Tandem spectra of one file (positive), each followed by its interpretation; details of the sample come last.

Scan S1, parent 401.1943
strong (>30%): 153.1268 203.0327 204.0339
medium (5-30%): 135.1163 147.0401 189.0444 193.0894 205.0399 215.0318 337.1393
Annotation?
Best ion formula, uncertain: C23H29O6+. Another ion of the same compound would help confirm this. Some main peaks are unassigned, so the spectrum may be mixed. Observed at 5.9 min.

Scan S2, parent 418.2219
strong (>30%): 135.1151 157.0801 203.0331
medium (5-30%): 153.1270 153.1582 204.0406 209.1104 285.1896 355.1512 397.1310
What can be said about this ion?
Best ion formula, uncertain: C23H32NO6+. Some main peaks are unassigned, so the spectrum may be mixed. Observed at 5.9 min.

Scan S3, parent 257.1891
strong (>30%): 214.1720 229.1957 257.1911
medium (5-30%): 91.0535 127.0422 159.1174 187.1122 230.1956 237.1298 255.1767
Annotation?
Best ion formula, uncertain: C18H25O+. A better scan would help confirm this. Observed at 5.9 min.

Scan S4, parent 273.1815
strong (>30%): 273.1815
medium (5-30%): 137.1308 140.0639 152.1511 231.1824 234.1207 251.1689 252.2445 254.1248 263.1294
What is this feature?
Best ion formula, uncertain: C16H26NaO2+. Another ion of the same compound would help confirm this. Some main peaks are unassigned, so the spectrum may be mixed. Observed at 5.9 min.

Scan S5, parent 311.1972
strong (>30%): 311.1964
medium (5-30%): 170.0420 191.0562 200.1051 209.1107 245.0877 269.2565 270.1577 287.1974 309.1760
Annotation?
The ion is C19H28NaO2+. Another ion of the same compound would help confirm this. Observed at 5.9 min.

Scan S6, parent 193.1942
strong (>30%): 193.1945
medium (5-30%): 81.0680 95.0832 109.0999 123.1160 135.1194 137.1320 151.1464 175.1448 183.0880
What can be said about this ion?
Best ion formula, uncertain: C14H25+. Observed at 5.9 min.

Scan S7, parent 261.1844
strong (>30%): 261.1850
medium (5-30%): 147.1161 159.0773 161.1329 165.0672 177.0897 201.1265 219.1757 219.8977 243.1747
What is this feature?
Best ion formula, uncertain: C17H25O2+. Observed at 6.0 min.

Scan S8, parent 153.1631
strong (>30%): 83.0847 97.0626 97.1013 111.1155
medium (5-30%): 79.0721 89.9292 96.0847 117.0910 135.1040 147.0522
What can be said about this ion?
Best ion formula, uncertain: C11H21+. (p = 0.68). Observed at 6.0 min.
Peak assignments: 83.0847 = C6H11+ | 97.1013 = C7H13+ | 111.1155 = C8H15+

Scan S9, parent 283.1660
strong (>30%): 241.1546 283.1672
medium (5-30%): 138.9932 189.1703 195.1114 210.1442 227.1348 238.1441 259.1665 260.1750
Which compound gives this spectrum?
Best ion formula, uncertain: C17H24NaO2+. Another ion of the same compound would help confirm this. Observed at 6.0 min.

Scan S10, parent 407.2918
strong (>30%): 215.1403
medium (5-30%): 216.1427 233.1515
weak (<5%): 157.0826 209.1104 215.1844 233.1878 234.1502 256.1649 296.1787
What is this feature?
Formula candidates: C23H39N2O4+ 0.23. Observed at 6.0 min.

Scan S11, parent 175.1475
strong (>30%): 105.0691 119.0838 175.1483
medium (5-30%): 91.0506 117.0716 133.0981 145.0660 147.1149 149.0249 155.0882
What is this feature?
Best ion formula, uncertain: C13H19+. Some main peaks are unassigned, so the spectrum may be mixed. Observed at 6.0 min.

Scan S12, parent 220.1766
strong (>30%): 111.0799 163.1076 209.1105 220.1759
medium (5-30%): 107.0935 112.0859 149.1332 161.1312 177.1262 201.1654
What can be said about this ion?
No annotation. Observed at 6.0 min.

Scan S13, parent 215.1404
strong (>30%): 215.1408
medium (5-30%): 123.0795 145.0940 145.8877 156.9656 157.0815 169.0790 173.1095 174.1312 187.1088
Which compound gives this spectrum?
The ion is C13H20NaO+. Another ion of the same compound would help confirm this. Observed at 6.0 min.

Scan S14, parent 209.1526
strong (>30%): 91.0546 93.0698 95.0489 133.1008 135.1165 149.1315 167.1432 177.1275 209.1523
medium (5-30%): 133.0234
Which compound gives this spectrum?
Best ion formula, uncertain: C13H21O2+. (p = 0.87). Observed at 6.0 min.
Structure candidates for C13H22O3 [M+H-H2O]+, most likely first: Methyl dihydrojasmonate, CCCCCC1C(=O)CCC1CC(=O)OC, p=0.18 | none of these, p=0.82
Peak assignments: 91.0546 = C7H7+ | 93.0698 = C7H9+ | 95.0489 = C6H7O+ | 133.1008 = C10H13+ | 135.1165 = C10H15+ | 149.1315 = C11H17+ | 167.1432 = C11H19O+ | 177.1275 = C12H17O+ | 209.1523 = C13H21O2+ precursor

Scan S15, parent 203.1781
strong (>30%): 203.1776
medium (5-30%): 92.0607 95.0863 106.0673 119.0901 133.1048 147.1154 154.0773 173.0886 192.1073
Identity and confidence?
The ion is C15H23+. A better scan would help confirm this. Observed at 6.1 min.

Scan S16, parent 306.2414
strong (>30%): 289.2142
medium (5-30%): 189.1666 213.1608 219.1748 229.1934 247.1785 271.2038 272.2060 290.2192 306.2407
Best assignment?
Best ion formula, uncertain: C19H32NO2+. (p = 0.66). Observed at 6.1 min.
Structure candidates for C19H28O2 [M+NH4]+, most likely first: androstanedione, CC12CCC3C(CCC4CC(=O)CCC43C)C1CCC2=O, p=0.24 | none of these, p=0.76
Peak assignments: 219.1748 = C15H23O+ | 229.1934 = C17H25+ | 271.2038 = C19H27O+ | 289.2142 = C19H29O2+ | 306.2407 = C19H32NO2+ precursor

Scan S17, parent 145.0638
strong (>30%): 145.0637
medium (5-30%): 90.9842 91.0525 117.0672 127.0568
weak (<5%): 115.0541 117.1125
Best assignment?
C10H9O+; most likely C10H8O as [M+H]+. No structure assigned. Observed at 6.1 min.

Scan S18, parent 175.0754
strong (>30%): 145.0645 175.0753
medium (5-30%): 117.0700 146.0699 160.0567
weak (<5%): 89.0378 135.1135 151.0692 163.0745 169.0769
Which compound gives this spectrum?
Best ion formula, uncertain: C11H11O2+. The call may need more than this one scan. (p = 0.78). Observed at 6.2 min.
Structure candidates for C11H12O3 [M+H-H2O]+, most likely first: 4-(1,3-benzodioxol-5-yl)but-3-en-2-ol, CC(O)C=Cc1ccc2c(c1)OCO2, p=0.05 | 5,6,7,8-tetrahydrobenzo[f][1,3]benzodioxol-5-ol, OC1CCCc2cc3c(cc21)OCO3, p=0.05 | 4-(1,3-benzodioxol-5-yl)but-2-en-1-ol, OCC=CCc1ccc2c(c1)OCO2, p=0.03 | none of these, p=0.87
Peak assignments: 89.0378 = C7H5+ | 117.0700 = C9H9+ | 145.0645 = C10H9O+ | 175.0753 = C11H11O2+ precursor

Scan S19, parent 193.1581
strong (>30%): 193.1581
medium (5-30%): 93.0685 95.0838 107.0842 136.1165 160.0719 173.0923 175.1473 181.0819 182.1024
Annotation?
Best ion formula, uncertain: C13H21O+. Observed at 6.2 min.

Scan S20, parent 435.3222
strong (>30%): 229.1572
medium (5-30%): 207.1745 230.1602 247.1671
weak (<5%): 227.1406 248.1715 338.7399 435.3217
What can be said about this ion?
Best ion formula, uncertain: C28H44NaO2+. Another ion of the same compound would help confirm this. (p = 0.65). Observed at 6.2 min.
Peak assignments: 207.1745 = C14H23O+ | 435.3217 = C28H44NaO2+ precursor

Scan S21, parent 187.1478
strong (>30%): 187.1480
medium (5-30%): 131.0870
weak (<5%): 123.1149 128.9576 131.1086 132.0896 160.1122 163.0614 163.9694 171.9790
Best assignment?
Unknown. Observed at 6.3 min.

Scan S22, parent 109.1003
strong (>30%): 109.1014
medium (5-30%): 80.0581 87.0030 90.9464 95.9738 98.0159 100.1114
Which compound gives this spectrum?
Best ion formula, uncertain: C8H13+. Possibly formed in the source. Observed at 6.3 min.

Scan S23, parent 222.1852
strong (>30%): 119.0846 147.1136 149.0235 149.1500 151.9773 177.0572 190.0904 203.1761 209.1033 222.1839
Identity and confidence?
Best ion formula, uncertain: C14H24NO+. Some main peaks are unassigned, so the spectrum may be mixed. Observed at 6.3 min.

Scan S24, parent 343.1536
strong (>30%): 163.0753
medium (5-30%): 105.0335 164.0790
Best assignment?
[M+H]+ of C20H22O5, probably Di(propylene glycol) dibenzoate, CC(COCC(C)OC(=O)c1ccccc1)OC(=O)c1ccccc1. A better scan would help confirm this. (p = 0.78). Observed at 6.4 min.
Structure candidates for C20H22O5 [M+H]+, most likely first: Di(propylene glycol) dibenzoate, CC(COCC(C)OC(=O)c1ccccc1)OC(=O)c1ccccc1, p=0.78 | none of these, p=0.22
Peak assignments: 105.0335 = C7H5O+ benzoyl | 163.0753 = C10H11O2+

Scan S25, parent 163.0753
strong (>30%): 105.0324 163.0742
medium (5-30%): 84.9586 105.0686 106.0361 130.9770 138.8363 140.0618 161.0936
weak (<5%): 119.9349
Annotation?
C10H11O2+; most likely C10H10O2 as [M+H]+. No structure assigned. (p = 0.84). Observed at 6.4 min.
Structure candidates for C10H10O2 [M+H]+, most likely first: Benzoylacetone, CC(=O)CC(=O)c1ccccc1, p=0.30 | 1-(7-methoxycyclohepta-1,3,4,6-tetraen-1-yl)ethanone, COC1=CC=C=CC=C1C(C)=O, p=0.15 | 1-ethyl-3-phenyl-2,4-dioxabicyclo[1.1.0]butane, CCC12OC1(c1ccccc1)O2, p=0.11 | Allyl benzoate, C=CCOC(=O)c1ccccc1, p=0.07 | none of these, p=0.37
Peak assignments: 105.0324 = C7H5O+ | 105.0686 = C8H9+ | 163.0742 = C10H11O2+ precursor

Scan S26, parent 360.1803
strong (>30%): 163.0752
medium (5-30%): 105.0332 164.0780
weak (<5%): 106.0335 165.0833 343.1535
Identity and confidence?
Tentatively Di(propylene glycol) dibenzoate, CC(COCC(C)OC(=O)c1ccccc1)OC(=O)c1ccccc1 (C20H22O5, [M+NH4]+). Class: Benzene and substituted derivatives. (p = 0.61). Observed at 6.4 min.
Structure candidates for C20H22O5 [M+NH4]+, most likely first: Di(propylene glycol) dibenzoate, CC(COCC(C)OC(=O)c1ccccc1)OC(=O)c1ccccc1, p=0.61 | 2-(2-benzoyloxypropoxy)propyl benzoate, CC(COC(=O)c1ccccc1)OCC(C)OC(=O)c1ccccc1, p=0.14 | 2-(1-benzoyloxypropan-2-yloxy)propyl benzoate, CC(COC(=O)c1ccccc1)OC(C)COC(=O)c1ccccc1, p=0.06 | 3-(3-benzoyloxypropoxy)propyl benzoate, O=C(OCCCOCCCOC(=O)c1ccccc1)c1ccccc1, p=0.04 | none of these, p=0.15
Peak assignments: 105.0332 = C7H5O+ | 163.0752 = C10H11O2+

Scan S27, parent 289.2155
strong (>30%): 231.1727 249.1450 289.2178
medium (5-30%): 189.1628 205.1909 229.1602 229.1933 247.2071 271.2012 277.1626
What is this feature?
Best ion formula, uncertain: C19H29O2+. A better scan would help confirm this. Some main peaks are unassigned, so the spectrum may be mixed. Observed at 6.4 min.

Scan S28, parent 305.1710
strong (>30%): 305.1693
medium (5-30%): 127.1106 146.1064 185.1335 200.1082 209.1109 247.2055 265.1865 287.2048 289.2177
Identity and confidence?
Unknown. Observed at 6.4 min.

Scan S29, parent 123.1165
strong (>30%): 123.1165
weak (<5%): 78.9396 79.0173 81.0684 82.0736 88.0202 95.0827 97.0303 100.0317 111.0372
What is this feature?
Best ion formula, uncertain: C9H15+. A better scan would help confirm this. Observed at 6.4 min.

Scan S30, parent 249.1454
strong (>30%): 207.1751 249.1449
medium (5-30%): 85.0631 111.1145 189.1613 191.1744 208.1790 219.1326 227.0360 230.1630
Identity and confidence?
Unknown. Observed at 6.4 min.

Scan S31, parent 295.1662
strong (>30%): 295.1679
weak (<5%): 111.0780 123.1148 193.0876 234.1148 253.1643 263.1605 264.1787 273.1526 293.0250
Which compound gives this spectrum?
Best ion formula, uncertain: C18H24NaO2+. Another ion of the same compound would help confirm this. Observed at 6.5 min.

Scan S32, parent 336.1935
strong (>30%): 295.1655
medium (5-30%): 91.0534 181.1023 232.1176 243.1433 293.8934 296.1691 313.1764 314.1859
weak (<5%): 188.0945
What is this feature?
Best ion formula, uncertain: C18H22N7+. (p = 0.56). Observed at 6.5 min.
Peak assignments: 91.0534 = C7H7+ | 188.0945 = C9H10N5+ | 295.1655 = C16H19N6+

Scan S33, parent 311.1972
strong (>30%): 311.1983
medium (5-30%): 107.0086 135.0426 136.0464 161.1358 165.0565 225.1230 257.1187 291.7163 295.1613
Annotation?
Best ion formula, uncertain: C19H28NaO2+. Another ion of the same compound would help confirm this. Observed at 6.5 min.

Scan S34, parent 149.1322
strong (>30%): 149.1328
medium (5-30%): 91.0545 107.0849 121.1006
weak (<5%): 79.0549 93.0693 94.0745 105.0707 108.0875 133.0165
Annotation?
The ion is C11H17+. A better scan would help confirm this. (p = 0.95). Observed at 6.6 min.
Peak assignments: 79.0549 = C6H7+ | 91.0545 = C7H7+ | 93.0693 = C7H9+ | 105.0707 = C8H9+ | 107.0849 = C8H11+ | 121.1006 = C9H13+ | 149.1328 = C11H17+ precursor

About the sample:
Source given for the study: Homo sapiens
Instrument: maXis
This injection: method: UPLC-Q-TOF maXis positive mode; material: personal beauty product
Dataset: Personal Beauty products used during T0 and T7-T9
